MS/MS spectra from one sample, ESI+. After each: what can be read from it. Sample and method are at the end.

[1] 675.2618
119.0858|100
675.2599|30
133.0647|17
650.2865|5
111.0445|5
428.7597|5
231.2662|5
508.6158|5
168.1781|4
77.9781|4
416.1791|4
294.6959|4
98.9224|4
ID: Tentatively CC(C)(C)c1ccc(OP2(=O)OCC3(CO2)COP(=O)(Oc2ccc(C(C)(C)C)cc2C(C)(C)C)OC3)c(C(C)(C)C)c1 (C33H50O8P2, [M+K]+). This ion alone may not settle the call. RT = 127 s Energy setting: 25.
Peak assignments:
- 675.2599 C33H50KO8P2+ precursor
- 133.0647 C9H9O+
- 119.0858 C9H11+
- 111.0445 C6H7O2+

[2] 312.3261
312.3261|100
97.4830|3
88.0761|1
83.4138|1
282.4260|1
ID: Tentative composition C20H42NO+. A better scan would help confirm this. RT = 128 s Energy setting: 25.

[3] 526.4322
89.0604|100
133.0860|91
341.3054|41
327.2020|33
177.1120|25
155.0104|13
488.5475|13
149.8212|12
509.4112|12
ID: C27H60NO8+; most likely C27H56O8 as [M+NH4]+. No structure assigned. Class: Organooxygen compounds. A better scan would help confirm this. RT = 128 s Energy setting: 25.
Peak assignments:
- 327.2020 C14H31O8+ (C13H29N lost)
Chance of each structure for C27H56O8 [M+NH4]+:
- 0.17 CCCCCCCCCCCCCOCCOCCOCCOCCOCCOCCOCCO
- 0.09 CCCCCCCCCCCC(C)OCCOCCOCCOCCOCCOCCOCCO (in silico)
- 0.74 none of these

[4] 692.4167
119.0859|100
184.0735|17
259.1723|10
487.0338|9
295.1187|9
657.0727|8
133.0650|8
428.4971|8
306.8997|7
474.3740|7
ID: Small ions: 133.0650 C9H9O+, 119.0859 C9H11+. Ranked ion formulas (unconfirmed): C41H58NO8+ (score 0.28, explains 61%). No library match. RT = 129 s Energy setting: 25.

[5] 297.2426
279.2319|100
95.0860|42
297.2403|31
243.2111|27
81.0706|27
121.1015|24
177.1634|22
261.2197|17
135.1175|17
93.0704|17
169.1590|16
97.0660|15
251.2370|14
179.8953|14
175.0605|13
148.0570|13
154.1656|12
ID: Composition C18H33O3+; not identified further. RT = 129 s Energy setting: 25.

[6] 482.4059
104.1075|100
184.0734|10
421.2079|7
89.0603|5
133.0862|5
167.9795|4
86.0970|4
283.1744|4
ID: Tentative composition C25H56NO7+. The spectrum may be mixed. RT = 130 s Energy setting: 25.

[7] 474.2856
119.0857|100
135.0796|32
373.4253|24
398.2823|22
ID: Tentative composition C27H40NO6+. A better scan would help confirm this. RT = 130 s Energy setting: 25.
Peak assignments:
- 398.2823 C26H38O3+•
- 119.0857 C9H11+

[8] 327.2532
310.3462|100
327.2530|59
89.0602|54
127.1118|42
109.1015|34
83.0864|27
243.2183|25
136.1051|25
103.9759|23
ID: Tentative composition C19H35O4+. A better scan would help confirm this. The spectrum may be mixed. RT = 130 s Energy setting: 25.

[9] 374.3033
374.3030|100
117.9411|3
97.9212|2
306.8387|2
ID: Composition C22H41NNaO2+; not identified further. This ion alone may not settle the call. RT = 131 s Energy setting: 25.

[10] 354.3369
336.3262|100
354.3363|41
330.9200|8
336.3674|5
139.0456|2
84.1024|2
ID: Composition C22H44NO2+; not identified further. RT = 131 s Energy setting: 25.

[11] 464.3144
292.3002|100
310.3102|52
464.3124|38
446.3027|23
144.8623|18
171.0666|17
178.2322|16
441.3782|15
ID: Composition C23H47NO6P+; not identified further. A better scan would help confirm this. RT = 132 s Energy setting: 25.

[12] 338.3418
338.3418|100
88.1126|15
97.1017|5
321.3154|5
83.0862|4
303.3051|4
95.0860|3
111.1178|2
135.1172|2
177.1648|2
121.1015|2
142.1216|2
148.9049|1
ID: Likely the lipid FA 22:1 amide (C22H43NO, [M+H]+). RT = 133 s Energy setting: 25.
Peak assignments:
- 338.3418 C22H44NO+ precursor
- 177.1648 C13H21+ (C9H23NO lost)
- 135.1172 C10H15+
- 121.1015 C9H13+
- 111.1178 C8H15+
- 97.1017 C7H13+
- 95.0860 C7H11+
- 88.1126 C5H14N+
- 83.0862 C6H11+

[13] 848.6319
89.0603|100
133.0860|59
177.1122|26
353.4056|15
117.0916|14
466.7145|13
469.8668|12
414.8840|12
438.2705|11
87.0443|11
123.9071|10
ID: C42H90NO15+; most likely C42H86O15 as [M+NH4]+. No structure assigned. RT = 133 s Energy setting: 25.
Peak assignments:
- 438.2705 C20H40NO9+
- 177.1122 C8H17O4+
- 133.0860 C6H13O3+
- 117.0916 C6H13O2+
- 89.0603 C4H9O2+
- 87.0443 C4H7O2+
Chance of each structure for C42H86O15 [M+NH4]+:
- 0.47 CCCCCCCCCCCCCCOCCOCCOCCOCCOCCOCCOCCOCCOCCOCCOCCOCCOCCOCCO
- 0.53 none of these

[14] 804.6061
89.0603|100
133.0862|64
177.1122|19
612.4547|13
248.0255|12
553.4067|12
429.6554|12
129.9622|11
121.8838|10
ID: C40H86NO14+; most likely C40H82O14 as [M+NH4]+. No structure assigned. Class: Organooxygen compounds. A better scan would help confirm this. RT = 133 s Energy setting: 25.
Peak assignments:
- 248.0255 C4H10NO11+
- 177.1122 C8H17O4+
- 133.0862 C6H13O3+
- 89.0603 C4H9O2+
Chance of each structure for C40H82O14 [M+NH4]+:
- 0.40 CCCCCCCCCCCCCCOCCOCCOCCOCCOCCOCCOCCOCCOCCOCCOCCOCCOCCO
- 0.60 none of these

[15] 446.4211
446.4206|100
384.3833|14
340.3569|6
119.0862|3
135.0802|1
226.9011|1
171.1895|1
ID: Tentative composition C26H56NO4+. A better scan would help confirm this. RT = 134 s Energy setting: 25.

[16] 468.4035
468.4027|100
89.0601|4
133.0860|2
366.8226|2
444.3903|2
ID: C26H55NNaO4+; most likely C26H55NO4 as [M+Na]+. No structure assigned. This ion alone may not settle the call. RT = 135 s Energy setting: 25.

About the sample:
Source: Homo sapiens
Instrument: Thermo Q Exactive Orbitrap
Sample metadata: a blank or control run
This injection: material: renal cancer cells; method: positive ion mode; medium: DMEM with 10% fetal bovine serum; genotype: control shRNA (shNC); strain: RCC4; extract: methanol-chloroform lipid extraction
Study: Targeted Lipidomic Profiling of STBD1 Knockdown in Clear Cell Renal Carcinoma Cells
